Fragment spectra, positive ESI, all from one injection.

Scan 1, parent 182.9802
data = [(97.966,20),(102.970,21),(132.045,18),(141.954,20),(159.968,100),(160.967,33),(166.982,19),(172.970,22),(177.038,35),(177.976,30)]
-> Likely inorganic or metal-containing ion. This scan alone may not settle the call. Estimated probability 0.78. RT = 1.5 min

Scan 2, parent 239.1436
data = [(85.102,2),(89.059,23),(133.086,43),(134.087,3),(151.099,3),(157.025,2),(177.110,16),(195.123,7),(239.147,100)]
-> By mass alone: 89.059 C4H9O2+, 85.102 C6H13+. Possible markers: 89.059 (polyethylene glycol unit). Formula: undetermined. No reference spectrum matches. RT = 1.5 min

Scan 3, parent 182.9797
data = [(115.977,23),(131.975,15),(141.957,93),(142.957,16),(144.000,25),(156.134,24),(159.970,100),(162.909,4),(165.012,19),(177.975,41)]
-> Likely inorganic or metal-containing ion. Estimated probability 0.80. RT = 1.5 min

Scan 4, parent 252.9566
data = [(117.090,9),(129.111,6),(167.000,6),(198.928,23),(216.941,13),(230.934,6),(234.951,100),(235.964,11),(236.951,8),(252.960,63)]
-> Likely inorganic or metal-containing ion. Estimated probability 0.80. RT = 1.6 min

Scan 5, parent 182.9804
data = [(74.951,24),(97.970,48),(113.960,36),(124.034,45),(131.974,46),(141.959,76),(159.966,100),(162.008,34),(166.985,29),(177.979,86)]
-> Likely inorganic or metal-containing ion. Estimated probability 0.80. RT = 1.7 min

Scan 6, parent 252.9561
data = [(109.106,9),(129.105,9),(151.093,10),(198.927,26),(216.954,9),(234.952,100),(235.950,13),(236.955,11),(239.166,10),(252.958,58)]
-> Likely inorganic or metal-containing ion. This scan alone may not settle the call. Estimated probability 0.77. RT = 1.7 min

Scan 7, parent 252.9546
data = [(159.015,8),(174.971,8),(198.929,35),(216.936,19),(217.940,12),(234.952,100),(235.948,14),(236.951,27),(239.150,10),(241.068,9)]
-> Likely inorganic or metal-containing ion. Estimated probability 0.80. RT = 1.7 min

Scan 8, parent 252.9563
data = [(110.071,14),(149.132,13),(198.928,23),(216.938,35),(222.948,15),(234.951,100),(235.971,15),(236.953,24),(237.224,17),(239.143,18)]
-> Likely inorganic or metal-containing ion. This scan alone may not settle the call. Estimated probability 0.52. RT = 1.7 min

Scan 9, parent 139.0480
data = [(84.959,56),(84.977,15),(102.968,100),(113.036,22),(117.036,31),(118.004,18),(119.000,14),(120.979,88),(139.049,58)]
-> Likely inorganic or metal-containing ion. This scan alone may not settle the call. Estimated probability 0.76. RT = 1.8 min

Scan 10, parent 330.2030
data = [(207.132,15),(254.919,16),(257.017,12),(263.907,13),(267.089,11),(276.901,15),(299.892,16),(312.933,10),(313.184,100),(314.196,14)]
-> Tentative composition C20H28NO3+. This scan alone may not settle the call. RT = 1.9 min

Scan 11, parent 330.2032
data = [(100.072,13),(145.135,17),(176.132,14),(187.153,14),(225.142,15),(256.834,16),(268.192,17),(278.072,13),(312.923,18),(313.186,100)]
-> Tentative composition C20H28NO3+. This scan alone may not settle the call. Some main peaks are unassigned, so the spectrum may be mixed. RT = 1.9 min

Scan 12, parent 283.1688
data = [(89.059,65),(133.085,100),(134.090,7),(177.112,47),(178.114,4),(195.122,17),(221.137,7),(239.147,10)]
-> By mass alone: 89.059 C4H9O2+. Possible markers: 89.059 (polyethylene glycol unit). Candidate ion formulas, none certain: C12H28O5P+ (score 0.16, explains 79%). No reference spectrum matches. RT = 2.1 min

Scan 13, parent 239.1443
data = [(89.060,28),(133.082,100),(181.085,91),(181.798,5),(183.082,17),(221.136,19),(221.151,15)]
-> Precursor loses C4H8 to 183.082. By mass alone: 89.060 C4H9O2+. Possible markers: 89.060 (polyethylene glycol unit). Formula: undetermined. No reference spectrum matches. RT = 2.1 min

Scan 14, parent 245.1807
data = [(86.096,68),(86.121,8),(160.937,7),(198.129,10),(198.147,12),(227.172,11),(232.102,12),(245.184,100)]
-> Precursor loses H2O to 227.172. By mass alone: 86.096 C5H12N+. Possible markers: 86.096 (leucine or isoleucine immonium). Formula: undetermined. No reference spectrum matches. RT = 2.4 min

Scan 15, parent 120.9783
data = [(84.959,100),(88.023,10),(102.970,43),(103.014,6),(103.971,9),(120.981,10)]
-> Likely inorganic or metal-containing ion. This scan alone may not settle the call. Estimated probability 0.76. RT = 2.4 min

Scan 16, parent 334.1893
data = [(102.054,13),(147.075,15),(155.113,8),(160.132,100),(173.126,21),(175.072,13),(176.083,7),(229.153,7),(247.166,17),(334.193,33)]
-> By mass alone: 102.054 C4H8NO2+. Formula: undetermined. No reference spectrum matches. RT = 2.6 min

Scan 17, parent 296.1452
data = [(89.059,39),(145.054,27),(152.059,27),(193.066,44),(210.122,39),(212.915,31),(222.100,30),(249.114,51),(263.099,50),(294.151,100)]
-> By mass alone: 89.059 C4H9O2+. Possible markers: 89.059 (polyethylene glycol unit). Formula: undetermined. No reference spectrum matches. RT = 2.9 min

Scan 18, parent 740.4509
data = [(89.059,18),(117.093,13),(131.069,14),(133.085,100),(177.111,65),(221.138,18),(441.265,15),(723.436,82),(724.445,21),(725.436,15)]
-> By mass alone: 117.093 C6H13O2+, 89.059 C4H9O2+. Possible markers: 89.059 (polyethylene glycol unit). Formula: undetermined. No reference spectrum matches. RT = 3.2 min

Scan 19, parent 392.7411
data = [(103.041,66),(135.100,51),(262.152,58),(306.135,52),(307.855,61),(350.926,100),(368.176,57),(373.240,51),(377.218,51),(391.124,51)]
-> By mass alone: 135.100 C6H15O3+. Formula: undetermined. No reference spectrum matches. RT = 3.2 min

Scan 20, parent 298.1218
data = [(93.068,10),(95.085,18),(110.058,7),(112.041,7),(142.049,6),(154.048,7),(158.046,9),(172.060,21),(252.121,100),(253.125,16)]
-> By mass alone: 112.041 C5H6NO2+. Candidate ion formulas, none certain: C14H21NO4P+ (score 0.42, explains 82%). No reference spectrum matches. RT = 3.3 min

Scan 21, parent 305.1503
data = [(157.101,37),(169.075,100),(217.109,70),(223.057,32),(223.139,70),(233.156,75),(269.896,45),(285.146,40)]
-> Tentative composition C19H22NaO2+. Another ion of the same compound would help confirm this. RT = 4.4 min

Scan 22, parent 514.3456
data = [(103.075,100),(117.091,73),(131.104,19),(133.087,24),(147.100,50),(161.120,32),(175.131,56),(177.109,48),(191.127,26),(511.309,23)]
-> Formula: undetermined. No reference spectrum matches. RT = 5.6 min

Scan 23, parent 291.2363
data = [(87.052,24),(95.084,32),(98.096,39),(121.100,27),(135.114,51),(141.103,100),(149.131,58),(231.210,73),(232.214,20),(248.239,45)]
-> By mass alone: 98.096 C6H12N+. Formula: undetermined. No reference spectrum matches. RT = 5.7 min

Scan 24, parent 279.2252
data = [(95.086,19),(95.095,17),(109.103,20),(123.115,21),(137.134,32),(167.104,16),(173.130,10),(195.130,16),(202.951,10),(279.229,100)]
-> Formula: undetermined. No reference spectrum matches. RT = 5.9 min

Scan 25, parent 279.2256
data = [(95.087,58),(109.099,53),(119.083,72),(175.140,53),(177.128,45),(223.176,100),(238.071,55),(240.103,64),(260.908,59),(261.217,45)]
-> Precursor loses H2O to 261.217. Formula: undetermined. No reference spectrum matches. RT = 5.9 min

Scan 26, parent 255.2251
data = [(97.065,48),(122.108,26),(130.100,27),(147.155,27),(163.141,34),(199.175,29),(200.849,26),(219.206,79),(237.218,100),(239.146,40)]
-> Precursor loses 2 H2O to 219.206. Formula: undetermined. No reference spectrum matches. RT = 6.0 min

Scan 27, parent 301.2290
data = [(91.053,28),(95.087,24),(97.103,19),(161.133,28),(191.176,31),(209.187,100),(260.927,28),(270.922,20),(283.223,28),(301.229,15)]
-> By mass alone: 97.103 C7H13+, 95.087 C7H11+. Formula: undetermined. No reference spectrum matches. RT = 6.0 min

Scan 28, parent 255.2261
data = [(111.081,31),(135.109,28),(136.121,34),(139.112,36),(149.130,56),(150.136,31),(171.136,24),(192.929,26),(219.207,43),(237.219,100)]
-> Formula: undetermined. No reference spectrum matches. RT = 6.0 min

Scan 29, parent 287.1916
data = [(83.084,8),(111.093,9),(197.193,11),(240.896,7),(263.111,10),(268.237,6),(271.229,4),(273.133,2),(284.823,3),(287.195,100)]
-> By mass alone: 111.093 C6H11N2+, 83.084 C6H11+. Formula: undetermined. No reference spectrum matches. RT = 6.1 min

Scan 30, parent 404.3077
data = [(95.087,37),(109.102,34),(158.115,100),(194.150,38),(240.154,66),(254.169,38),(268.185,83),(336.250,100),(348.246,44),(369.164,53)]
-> Precursor loses C4H8 to 348.246. By mass alone: 95.087 C7H11+. Formula: undetermined. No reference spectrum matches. RT = 6.3 min

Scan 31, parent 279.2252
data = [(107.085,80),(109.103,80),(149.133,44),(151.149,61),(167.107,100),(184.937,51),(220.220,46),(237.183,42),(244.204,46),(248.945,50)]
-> Candidate ion formulas, none certain: C13H31N2O4+ (score 0.17, explains 46%). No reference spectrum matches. RT = 6.3 min

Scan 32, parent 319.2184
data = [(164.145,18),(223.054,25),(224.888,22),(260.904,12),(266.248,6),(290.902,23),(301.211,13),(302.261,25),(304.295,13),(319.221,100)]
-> Precursor loses H2O to 301.211. By mass alone: 164.145 C11H18N+. Formula: undetermined. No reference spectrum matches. RT = 6.4 min

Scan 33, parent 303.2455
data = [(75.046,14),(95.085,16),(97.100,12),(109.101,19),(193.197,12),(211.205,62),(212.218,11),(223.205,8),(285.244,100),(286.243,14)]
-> By mass alone: 97.100 C7H13+, 75.046 C3H7O2+. Formula: undetermined. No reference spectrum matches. RT = 6.4 min

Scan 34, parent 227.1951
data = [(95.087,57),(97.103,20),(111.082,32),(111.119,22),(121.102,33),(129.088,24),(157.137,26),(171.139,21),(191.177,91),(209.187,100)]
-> Formula: undetermined. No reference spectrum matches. RT = 6.5 min

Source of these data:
Source: Homo sapiens
Instrument: maXis
Preparation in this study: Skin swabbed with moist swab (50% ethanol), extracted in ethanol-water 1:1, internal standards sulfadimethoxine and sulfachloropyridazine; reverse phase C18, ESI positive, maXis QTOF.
Extract: ethanol-water 1:1
Material: facial skin swab
Method: C18 reverse phase, ESI positive, maXis
Clinical group: healthy
Project: Shiseido skin samples
